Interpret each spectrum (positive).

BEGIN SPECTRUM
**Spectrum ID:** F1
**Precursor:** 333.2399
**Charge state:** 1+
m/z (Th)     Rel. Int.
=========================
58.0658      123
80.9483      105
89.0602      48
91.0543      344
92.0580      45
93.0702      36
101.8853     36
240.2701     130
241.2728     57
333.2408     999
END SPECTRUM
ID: Best ion formula, uncertain: C21H33O3+. A better scan would help confirm this. Elutes at 5.3 min.

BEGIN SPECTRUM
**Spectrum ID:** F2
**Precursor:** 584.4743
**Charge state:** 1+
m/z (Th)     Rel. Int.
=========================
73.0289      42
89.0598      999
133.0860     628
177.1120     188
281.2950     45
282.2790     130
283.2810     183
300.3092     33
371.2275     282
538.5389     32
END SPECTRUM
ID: [M+NH4]+ of C30H62O9; a weak lead is CCCCCCCCCCCCCCOCCOCCOCCOCCOCCOCCOCCOCCO or something close to it. Estimated probability 0.58. Elutes at 5.3 min.
Ranked candidates for C30H62O9 [M+NH4]+: CCCCCCCCCCCCCCOCCOCCOCCOCCOCCOCCOCCOCCO, p=0.58 | none of these, p=0.42
Annotated peaks: 73.0289: C3H5O2+ | 89.0598: C4H9O2+ | 133.0860: C6H13O3+ | 177.1120: C8H17O4+ | 282.2790: C18H36NO+ | 371.2275: C16H35O9+

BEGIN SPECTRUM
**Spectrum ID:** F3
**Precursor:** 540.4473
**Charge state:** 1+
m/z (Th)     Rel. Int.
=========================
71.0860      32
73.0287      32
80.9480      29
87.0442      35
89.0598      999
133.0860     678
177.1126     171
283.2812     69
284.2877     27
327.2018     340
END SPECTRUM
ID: [M+NH4]+ of C28H58O8; a weak lead is CCCCCCCCCCCCCCOCCOCCOCCOCCOCCOCCOCCO or something close to it. Likely class: Organooxygen compounds. Estimated probability 0.60. Elutes at 5.3 min.
Ranked candidates for C28H58O8 [M+NH4]+: CCCCCCCCCCCCCCOCCOCCOCCOCCOCCOCCOCCO, p=0.60 | none of these, p=0.40
Annotated peaks: 327.2018: C14H31O8+

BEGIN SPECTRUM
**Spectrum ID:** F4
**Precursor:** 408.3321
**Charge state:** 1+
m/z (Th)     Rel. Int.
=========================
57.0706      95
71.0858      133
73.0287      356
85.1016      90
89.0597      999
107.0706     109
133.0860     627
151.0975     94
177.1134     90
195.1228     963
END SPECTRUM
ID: [M+NH4]+ of C21H42O6; probably 2-[2-[2-(2-dodecoxyethoxy)ethoxy]ethoxy]ethyl formate, CCCCCCCCCCCCOCCOCCOCCOCCOC=O or a near isomer. Estimated probability 0.70. Elutes at 5.4 min.
Ranked candidates for C21H42O6 [M+NH4]+: 2-[2-[2-(2-dodecoxyethoxy)ethoxy]ethoxy]ethyl formate, CCCCCCCCCCCCOCCOCCOCCOCCOC=O, p=0.70 | none of these, p=0.30
Annotated peaks: 57.0706: C4H9+ | 71.0858: C5H11+ | 73.0287: C3H5O2+ | 85.1016: C6H13+ | 107.0706: C4H11O3+ | 151.0975: C6H15O4+ | 195.1228: C8H19O5+

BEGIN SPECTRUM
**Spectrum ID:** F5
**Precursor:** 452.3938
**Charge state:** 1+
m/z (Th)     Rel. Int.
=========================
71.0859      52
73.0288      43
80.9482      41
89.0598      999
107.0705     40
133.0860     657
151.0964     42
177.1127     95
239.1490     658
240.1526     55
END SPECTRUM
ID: [M+NH4]+ of C24H50O6; probably CCCCCCCCCCCCCCOCCOCCOCCOCCOCCO or a near isomer. Estimated probability 0.74. Elutes at 5.4 min.
Ranked candidates for C24H50O6 [M+NH4]+: CCCCCCCCCCCCCCOCCOCCOCCOCCOCCO, p=0.74 | none of these, p=0.26
Annotated peaks: 71.0859: C5H11+ | 73.0288: C3H5O2+ | 107.0705: C4H11O3+ | 151.0964: C6H15O4+ | 239.1490: C10H23O6+

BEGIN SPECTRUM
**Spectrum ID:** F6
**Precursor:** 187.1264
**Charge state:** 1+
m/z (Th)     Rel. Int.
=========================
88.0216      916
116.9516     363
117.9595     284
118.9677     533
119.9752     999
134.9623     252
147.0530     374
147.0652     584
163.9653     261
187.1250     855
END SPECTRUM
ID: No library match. Formula: undetermined. Elutes at 5.4 min.

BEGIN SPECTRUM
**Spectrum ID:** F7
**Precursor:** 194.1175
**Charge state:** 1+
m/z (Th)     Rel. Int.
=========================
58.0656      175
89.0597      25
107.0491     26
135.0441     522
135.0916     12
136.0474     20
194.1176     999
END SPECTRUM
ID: Ion C11H16NO2+, likely [M]+ of C11H16NO2; structure open. Estimated probability 0.88. Elutes at 5.4 min.
Ranked candidates for C11H16NO2 [M]+: (4-carboxyphenyl)methyl-trimethylazanium, C[N+](C)(C)Cc1ccc(C(=O)O)cc1, p=0.57 | (3-carboxyphenyl)methyl-trimethylazanium, C[N+](C)(C)Cc1cccc(C(=O)O)c1, p=0.06 | none of these, p=0.37
Annotated peaks: 58.0656: C3H8N+ (C8H8O2 lost) | 107.0491: C7H7O+ (C4H9NO lost) | 135.0441: C8H7O2+ (C3H9N lost) | 194.1176: precursor

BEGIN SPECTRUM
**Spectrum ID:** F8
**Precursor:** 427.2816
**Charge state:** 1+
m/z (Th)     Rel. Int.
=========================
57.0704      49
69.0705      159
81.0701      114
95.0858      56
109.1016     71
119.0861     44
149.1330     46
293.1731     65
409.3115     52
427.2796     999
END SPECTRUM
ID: Best ion formula, uncertain: C25H40NaO4+. Another ion of the same compound would help confirm this. Estimated probability 0.59. Elutes at 5.4 min.
Annotated peaks: 57.0704: C4H9+ | 69.0705: C5H9+ | 81.0701: C6H9+ | 95.0858: C7H11+ | 109.1016: C8H13+ | 119.0861: C9H11+ | 149.1330: C11H17+ | 293.1731: C15H26NaO4+ (C10H14 lost) | 427.2796: precursor

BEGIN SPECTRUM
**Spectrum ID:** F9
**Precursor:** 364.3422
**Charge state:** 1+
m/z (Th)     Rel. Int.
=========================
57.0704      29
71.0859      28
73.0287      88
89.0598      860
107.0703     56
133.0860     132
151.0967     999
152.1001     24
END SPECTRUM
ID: [M+NH4]+ of C20H42O4; a weak lead is 2-[2-(2-tetradecoxyethoxy)ethoxy]ethanol, CCCCCCCCCCCCCCOCCOCCOCCO or something close to it. Estimated probability 0.59. Elutes at 5.4 min.
Ranked candidates for C20H42O4 [M+NH4]+: 2-[2-(2-tetradecoxyethoxy)ethoxy]ethanol, CCCCCCCCCCCCCCOCCOCCOCCO, p=0.59 | none of these, p=0.41
Annotated peaks: 73.0287: C3H5O2+ | 107.0703: C4H11O3+ | 151.0967: C6H15O4+

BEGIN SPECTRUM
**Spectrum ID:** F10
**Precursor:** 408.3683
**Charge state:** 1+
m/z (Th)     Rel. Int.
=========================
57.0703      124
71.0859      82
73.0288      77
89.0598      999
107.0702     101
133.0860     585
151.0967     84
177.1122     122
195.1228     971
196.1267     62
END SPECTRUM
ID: [M+NH4]+ of C22H46O5; a weak lead is 2-[2-[2-(2-tetradecoxyethoxy)ethoxy]ethoxy]ethanol, CCCCCCCCCCCCCCOCCOCCOCCOCCO or something close to it. Likely class: Organooxygen compounds. Estimated probability 0.64. Elutes at 5.4 min.
Ranked candidates for C22H46O5 [M+NH4]+: 2-[2-[2-(2-tetradecoxyethoxy)ethoxy]ethoxy]ethanol, CCCCCCCCCCCCCCOCCOCCOCCOCCO, p=0.64 | none of these, p=0.36
Annotated peaks: 57.0703: C4H9+ | 71.0859: C5H11+ | 73.0288: C3H5O2+ | 107.0702: C4H11O3+ | 151.0967: C6H15O4+ | 195.1228: C8H19O5+

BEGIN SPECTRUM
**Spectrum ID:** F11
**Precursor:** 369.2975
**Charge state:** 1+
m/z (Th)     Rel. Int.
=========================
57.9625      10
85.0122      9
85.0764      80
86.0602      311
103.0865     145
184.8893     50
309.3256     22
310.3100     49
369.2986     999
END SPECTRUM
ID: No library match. Formula: undetermined. Low-mass fragments fit 103.0865 C4H11N2O+, 86.0602 C4H8NO+, 85.0764 C4H9N2+. Elutes at 5.4 min.

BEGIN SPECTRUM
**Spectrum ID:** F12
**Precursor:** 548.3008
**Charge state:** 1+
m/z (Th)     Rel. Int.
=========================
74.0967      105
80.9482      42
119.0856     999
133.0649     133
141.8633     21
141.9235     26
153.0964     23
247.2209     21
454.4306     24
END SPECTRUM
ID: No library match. Formula: undetermined. Low-mass fragments fit 119.0856 C9H11+, 74.0967 C4H12N+. Elutes at 5.4 min.

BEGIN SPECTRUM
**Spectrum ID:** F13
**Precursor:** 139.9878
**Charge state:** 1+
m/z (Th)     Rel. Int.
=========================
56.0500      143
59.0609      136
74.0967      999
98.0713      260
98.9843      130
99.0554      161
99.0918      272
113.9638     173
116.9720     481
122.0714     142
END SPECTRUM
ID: Reads as inorganic or metal-containing ion. A better scan would help confirm this. Estimated probability 0.78. Elutes at 5.4 min.

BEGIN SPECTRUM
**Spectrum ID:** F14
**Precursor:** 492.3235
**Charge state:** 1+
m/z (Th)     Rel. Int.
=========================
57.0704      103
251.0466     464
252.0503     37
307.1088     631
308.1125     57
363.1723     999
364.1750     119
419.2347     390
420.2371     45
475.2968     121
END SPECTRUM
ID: Tentatively bis(2,4-ditert-butylphenyl) hydrogen phosphate, CC(C)(C)c1ccc(OP(=O)(O)Oc2ccc(C(C)(C)C)cc2C(C)(C)C)c(C(C)(C)C)c1 (C28H43O4P, [M+NH4]+). Estimated probability 0.64. Elutes at 5.4 min.
Ranked candidates for C28H43O4P [M+NH4]+: bis(2,4-ditert-butylphenyl) hydrogen phosphate, CC(C)(C)c1ccc(OP(=O)(O)Oc2ccc(C(C)(C)C)cc2C(C)(C)C)c(C(C)(C)C)c1, p=0.64 | bis(2,6-ditert-butylphenyl) hydrogen phosphate, CC(C)(C)c1cccc(C(C)(C)C)c1OP(=O)(O)Oc1c(C(C)(C)C)cccc1C(C)(C)C, p=0.04 | bis(3,5-ditert-butylphenyl) hydrogen phosphate, CC(C)(C)c1cc(OP(=O)(O)Oc2cc(C(C)(C)C)cc(C(C)(C)C)c2)cc(C(C)(C)C)c1, p=0.03 | none of these, p=0.29
Annotated peaks: 57.0704: C4H9+ | 251.0466: C12H12O4P+ | 307.1088: C16H20O4P+ (C12H27N lost) | 363.1723: C20H28O4P+ (C8H19N lost) | 419.2347: C24H36O4P+ (C4H11N lost) | 475.2968: C28H44O4P+ (NH3 lost)

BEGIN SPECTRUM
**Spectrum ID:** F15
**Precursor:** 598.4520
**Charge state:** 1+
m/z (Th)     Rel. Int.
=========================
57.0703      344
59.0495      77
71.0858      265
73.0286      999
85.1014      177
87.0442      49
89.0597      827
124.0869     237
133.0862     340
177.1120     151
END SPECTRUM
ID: Best ion formula, uncertain: C30H64NO10+. Estimated probability 0.60. Elutes at 5.5 min.
Ranked candidates for C30H60O10 [M+NH4]+: CCCCCCCCCCCCCC(=O)OCCOCCOCCOCCOCCOCCOCCOCCO, p=0.16 | CCCCCCCCCCCCOCCOCCOCCOCCOCCOCCOCCOCCOC(C)=O, p=0.03 | none of these, p=0.81
Annotated peaks: 57.0703: C4H9+ | 59.0495: C3H7O+ | 71.0858: C5H11+ | 73.0286: C3H5O2+ | 85.1014: C6H13+ | 87.0442: C4H7O2+ | 89.0597: C4H9O2+ | 133.0862: C6H13O3+ | 177.1120: C8H17O4+

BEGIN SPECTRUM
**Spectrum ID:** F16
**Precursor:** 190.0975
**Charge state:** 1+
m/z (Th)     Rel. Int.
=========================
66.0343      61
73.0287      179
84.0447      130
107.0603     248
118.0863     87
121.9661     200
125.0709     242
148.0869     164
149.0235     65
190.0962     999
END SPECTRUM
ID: Ion C10H12N3O+, likely [M+H]+ of C10H11N3O; structure open. Estimated probability 0.72. Elutes at 5.5 min.
Ranked candidates for C10H11N3O [M+H]+: Cc1cc(C)n2c(=O)cc(C)nc2n1 (in silico), p=0.12 | none of these, p=0.88
Annotated peaks: 66.0343: C4H4N+ (C6H8N2O lost) | 84.0447: C4H6NO+ (C6H6N2 lost) | 107.0603: C6H7N2+ (C4H5NO lost) | 125.0709: C6H9N2O+ (C4H3N lost) | 148.0869: C8H10N3+ (C2H2O lost) | 190.0962: precursor

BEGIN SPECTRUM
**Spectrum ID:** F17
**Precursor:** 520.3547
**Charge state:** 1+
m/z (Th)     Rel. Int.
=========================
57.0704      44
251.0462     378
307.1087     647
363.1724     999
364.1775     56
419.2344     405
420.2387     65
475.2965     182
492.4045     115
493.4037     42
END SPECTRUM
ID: Tentatively bis(2,4-ditert-butylphenyl) ethyl phosphate, CCOP(=O)(Oc1ccc(C(C)(C)C)cc1C(C)(C)C)Oc1ccc(C(C)(C)C)cc1C(C)(C)C (C30H47O4P, [M+NH4]+). Estimated probability 0.66. Elutes at 5.5 min.
Ranked candidates for C30H47O4P [M+NH4]+: bis(2,4-ditert-butylphenyl) ethyl phosphate, CCOP(=O)(Oc1ccc(C(C)(C)C)cc1C(C)(C)C)Oc1ccc(C(C)(C)C)cc1C(C)(C)C, p=0.66 | none of these, p=0.34
Annotated peaks: 57.0704: C4H9+ | 251.0462: C12H12O4P+ | 307.1087: C16H20O4P+ | 363.1724: C20H28O4P+ (C10H23N lost) | 419.2344: C24H36O4P+ (C6H15N lost) | 475.2965: C28H44O4P+ (C2H7N lost)

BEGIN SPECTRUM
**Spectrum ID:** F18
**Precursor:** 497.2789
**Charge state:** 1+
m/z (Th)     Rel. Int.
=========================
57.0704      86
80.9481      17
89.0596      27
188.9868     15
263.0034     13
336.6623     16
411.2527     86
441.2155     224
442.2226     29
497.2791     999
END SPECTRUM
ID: Best ion formula, uncertain: C24H41N4O5S+. A better scan would help confirm this. Estimated probability 0.67. Elutes at 5.5 min.
Ranked candidates for C24H40N4O5S [M+H]+: Cc1c(C)c(S(=O)(=O)NC(N)=NCCCC(N)C(=O)OC(C)(C)C)c(C)c2c1OC(C)(C)CC2, p=0.36 | none of these, p=0.64
Annotated peaks: 57.0704: C4H9+ | 411.2527: C24H33N3O3+• | 441.2155: C20H33N4O5S+ (C4H8 lost) | 442.2226: C20H34N4O5S+• | 497.2791: precursor

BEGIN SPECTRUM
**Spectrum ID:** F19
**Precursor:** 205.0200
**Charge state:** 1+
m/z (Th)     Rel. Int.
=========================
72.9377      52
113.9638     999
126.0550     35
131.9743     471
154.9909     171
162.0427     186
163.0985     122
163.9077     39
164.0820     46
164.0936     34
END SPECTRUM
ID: Reads as inorganic or metal-containing ion. Estimated probability 0.80. Elutes at 5.5 min.

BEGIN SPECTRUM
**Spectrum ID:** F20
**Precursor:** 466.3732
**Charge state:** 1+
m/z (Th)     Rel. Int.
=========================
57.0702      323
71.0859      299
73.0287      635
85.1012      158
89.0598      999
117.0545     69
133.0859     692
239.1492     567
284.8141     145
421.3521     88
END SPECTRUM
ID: Ion C24H52NO7+, likely [M+NH4]+ of C24H48O7; structure open. Estimated probability 0.89. Elutes at 5.5 min.
Ranked candidates for C24H48O7 [M+NH4]+: CCCCCCCCCCCCCC(=O)OCCOCCOCCOCCOCCO, p=0.07 | CCCCCCCCCCCCCOCCOCCOCCOCCOCCOC=O (in silico), p=0.07 | CCCCCCCCCCCCOCCOCCOCCOCCOCCOC(C)=O, p=0.04 | none of these, p=0.82
Annotated peaks: 57.0702: C4H9+ | 71.0859: C5H11+ | 73.0287: C3H5O2+ | 85.1012: C6H13+ | 117.0545: C5H9O3+ | 239.1492: C10H23O6+ | 421.3521: C23H49O6+ (CH3NO lost)

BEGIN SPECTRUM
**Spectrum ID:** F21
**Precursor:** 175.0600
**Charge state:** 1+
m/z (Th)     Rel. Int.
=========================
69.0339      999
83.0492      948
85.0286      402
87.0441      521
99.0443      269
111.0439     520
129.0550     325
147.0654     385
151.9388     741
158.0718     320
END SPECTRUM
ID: Ion C7H11O5+, likely [M+H]+ of C7H10O5; structure open. Estimated probability 0.73. Elutes at 5.5 min.
Ranked candidates: O=COC1COC2C(O)COC12 as [M+H]+, p=0.41 | [2-(3,4-dihydroxyoxolan-2-yl)-2-hydroxyethyl] formate, O=COCC(O)C1OCC(O)C1O as [M+H-H2O]+, p=0.06 | 3,5,10,11-tetraoxatricyclo[6.2.1.02,6]undecan-7-ol, OC1C2COC(O2)C2OCOC12 as [M+H]+, p=0.06 | none of these, p=0.47
Annotated peaks: 69.0339: C4H5O+ (C3H6O4 lost) | 83.0492: C5H7O+ (C2H4O4 lost) | 85.0286: C4H5O2+ (C3H6O3 lost) | 87.0441: C4H7O2+ (C3H4O3 lost) | 99.0443: C5H7O2+ (C2H4O3 lost) | 111.0439: C6H7O2+ (CH2O2 + H2O lost) | 129.0550: C6H9O3+ (CH2O2 lost) | 147.0654: C6H11O4+ (CO lost)

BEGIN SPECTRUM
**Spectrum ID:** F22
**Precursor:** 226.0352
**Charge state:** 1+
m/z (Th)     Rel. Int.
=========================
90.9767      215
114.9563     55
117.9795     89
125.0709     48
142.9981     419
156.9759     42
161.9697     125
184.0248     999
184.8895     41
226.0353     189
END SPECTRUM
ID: Reads as inorganic or metal-containing ion. A better scan would help confirm this. Estimated probability 0.78. Elutes at 5.6 min.

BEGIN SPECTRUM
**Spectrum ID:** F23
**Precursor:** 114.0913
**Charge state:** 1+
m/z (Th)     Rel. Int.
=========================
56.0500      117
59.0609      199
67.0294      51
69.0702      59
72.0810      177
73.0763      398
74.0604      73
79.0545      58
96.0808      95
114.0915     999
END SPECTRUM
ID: Ion C6H12NO+, likely [M+H]+ of C6H11NO; structure open. Elutes at 5.6 min.

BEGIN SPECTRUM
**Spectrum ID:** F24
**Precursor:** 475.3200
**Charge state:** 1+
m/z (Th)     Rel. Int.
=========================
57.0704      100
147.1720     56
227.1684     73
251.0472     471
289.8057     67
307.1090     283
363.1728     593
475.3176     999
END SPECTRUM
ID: Best ion formula, uncertain: C30H44NaO3+. Another ion of the same compound would help confirm this. Elutes at 5.7 min.

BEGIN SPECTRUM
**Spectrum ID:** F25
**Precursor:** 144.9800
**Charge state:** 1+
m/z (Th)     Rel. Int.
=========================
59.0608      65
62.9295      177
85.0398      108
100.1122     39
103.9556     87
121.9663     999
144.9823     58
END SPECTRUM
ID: Reads as inorganic or metal-containing ion. A better scan would help confirm this. Estimated probability 0.78. Elutes at 5.7 min.

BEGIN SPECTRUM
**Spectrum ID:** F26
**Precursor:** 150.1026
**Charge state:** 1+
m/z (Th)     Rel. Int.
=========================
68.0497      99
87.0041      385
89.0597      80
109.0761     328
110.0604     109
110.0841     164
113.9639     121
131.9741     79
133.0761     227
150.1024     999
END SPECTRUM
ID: The ion is C8H12N3+. Estimated probability 0.98. Elutes at 5.7 min.
Annotated peaks: 68.0497: C4H6N+ (C4H6N2 lost) | 109.0761: C6H9N2+ (C2H3N lost) | 133.0761: C8H9N2+ (NH3 lost) | 150.1024: precursor

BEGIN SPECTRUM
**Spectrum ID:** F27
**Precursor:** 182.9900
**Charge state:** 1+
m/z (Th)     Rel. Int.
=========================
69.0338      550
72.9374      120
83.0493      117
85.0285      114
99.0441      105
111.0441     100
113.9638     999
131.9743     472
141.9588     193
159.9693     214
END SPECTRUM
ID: Reads as inorganic or metal-containing ion. A better scan would help confirm this. Estimated probability 0.78. Elutes at 5.7 min.

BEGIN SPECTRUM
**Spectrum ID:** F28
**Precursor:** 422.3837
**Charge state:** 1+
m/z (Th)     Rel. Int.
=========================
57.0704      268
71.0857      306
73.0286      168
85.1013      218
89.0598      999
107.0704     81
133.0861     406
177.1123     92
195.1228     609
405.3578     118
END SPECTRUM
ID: [M+NH4]+ of C23H48O5; probably 2-[2-[2-(2-pentadecoxyethoxy)ethoxy]ethoxy]ethanol, CCCCCCCCCCCCCCCOCCOCCOCCOCCO or a near isomer. Likely class: Organooxygen compounds. Estimated probability 0.71. Elutes at 5.7 min.
Ranked candidates for C23H48O5 [M+NH4]+: 2-[2-[2-(2-pentadecoxyethoxy)ethoxy]ethoxy]ethanol, CCCCCCCCCCCCCCCOCCOCCOCCOCCO, p=0.71 | none of these, p=0.29
Annotated peaks: 57.0704: C4H9+ | 71.0857: C5H11+ | 73.0286: C3H5O2+ | 85.1013: C6H13+ | 107.0704: C4H11O3+ | 195.1228: C8H19O5+ | 405.3578: C23H49O5+ (NH3 lost)

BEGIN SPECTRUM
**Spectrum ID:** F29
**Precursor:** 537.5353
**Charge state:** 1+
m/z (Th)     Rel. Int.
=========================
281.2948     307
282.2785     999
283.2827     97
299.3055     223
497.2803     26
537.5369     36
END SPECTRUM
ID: [M+H]+ of C34H68N2O2; a weak lead is N-[2-(hexadecanoylamino)ethyl]hexadecanamide, CCCCCCCCCCCCCCCC(=O)NCCNC(=O)CCCCCCCCCCCCCCC or something close to it. Estimated probability 0.68. Elutes at 5.7 min.
Ranked candidates for C34H68N2O2 [M+H]+: N-[2-(hexadecanoylamino)ethyl]hexadecanamide, CCCCCCCCCCCCCCCC(=O)NCCNC(=O)CCCCCCCCCCCCCCC, p=0.68 | none of these, p=0.32
Annotated peaks: 281.2948: C18H37N2+ | 282.2785: C18H36NO+ | 299.3055: C18H39N2O+ | 537.5369: precursor

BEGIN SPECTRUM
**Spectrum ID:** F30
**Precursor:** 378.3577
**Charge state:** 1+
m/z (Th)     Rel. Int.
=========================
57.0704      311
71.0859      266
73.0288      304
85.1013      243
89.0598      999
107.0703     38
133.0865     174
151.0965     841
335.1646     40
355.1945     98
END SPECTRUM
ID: [M+NH4]+ of C21H44O4; probably 2-[2-(2-pentadecoxyethoxy)ethoxy]ethanol, CCCCCCCCCCCCCCCOCCOCCOCCO or a near isomer. Likely class: Organooxygen compounds. Estimated probability 0.70. Elutes at 5.7 min.
Ranked candidates for C21H44O4 [M+NH4]+: 2-[2-(2-pentadecoxyethoxy)ethoxy]ethanol, CCCCCCCCCCCCCCCOCCOCCOCCO, p=0.70 | none of these, p=0.30
Annotated peaks: 57.0704: C4H9+ | 71.0859: C5H11+ | 73.0288: C3H5O2+ | 85.1013: C6H13+ | 151.0965: C6H15O4+

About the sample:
Source given for the study: environmental samples
Mass spectrometer: Q Exactive
Preparation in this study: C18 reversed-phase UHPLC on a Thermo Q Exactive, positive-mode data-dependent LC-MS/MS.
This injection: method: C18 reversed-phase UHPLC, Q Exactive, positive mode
Dataset: EMP 500 Metabolomics
Keywords: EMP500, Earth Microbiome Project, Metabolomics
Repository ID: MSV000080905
